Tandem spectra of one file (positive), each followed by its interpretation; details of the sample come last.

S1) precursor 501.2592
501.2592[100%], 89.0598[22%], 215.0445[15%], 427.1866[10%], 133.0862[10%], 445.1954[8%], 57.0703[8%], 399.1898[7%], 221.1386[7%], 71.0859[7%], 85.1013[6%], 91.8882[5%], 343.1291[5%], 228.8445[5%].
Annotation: By mass alone: 133.0862 C6H13O3+, 89.0598 C4H9O2+, 85.1013 C6H13+, 71.0859 C5H11+, 57.0703 C4H9+. No formula scored well. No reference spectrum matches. RT 366 s.

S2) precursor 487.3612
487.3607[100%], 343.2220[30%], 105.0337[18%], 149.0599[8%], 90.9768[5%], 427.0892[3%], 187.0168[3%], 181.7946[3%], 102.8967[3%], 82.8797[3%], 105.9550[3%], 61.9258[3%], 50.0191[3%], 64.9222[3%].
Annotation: Composition C25H52NaO7+; not identified further. Another ion of the same compound would help confirm this. RT 366 s.

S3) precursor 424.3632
89.0598[100%], 133.0863[49%], 71.0859[24%] [C5H11+], 57.0704[23%] [C4H9+], 385.1785[17%], 85.1013[16%] [C6H13+], 239.1493[11%] [C10H23O6+], 177.1123[8%], 407.3371[8%] [C22H47O6+ loss of NH3].
Annotation: Tentatively Laureth-5, CCCCCCCCCCCCOCCOCCOCCOCCOCCO or a related isomer (C22H46O6, [M+NH4]+). Class: Organooxygen compounds. (p = 0.68). RT 365 s.
Structure candidates for C22H46O6 [M+NH4]+, most likely first: Laureth-5, CCCCCCCCCCCCOCCOCCOCCOCCOCCO: 68%; CCCCCC(C)CCCCCOCCOCCOCCOCCOCCO: 7%; CCCCCCCCC(C)CCOCCOCCOCCOCCOCCO: 6%; CCCCCCC(C)CCCCOCCOCCOCCOCCOCCO: 3%; not listed: 16%

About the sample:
Source: Homo sapiens
MS platform: Q Exactive
Study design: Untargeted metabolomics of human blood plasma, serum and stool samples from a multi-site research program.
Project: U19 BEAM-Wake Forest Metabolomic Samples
Tags: Serum, Plasma, Fecal
Repository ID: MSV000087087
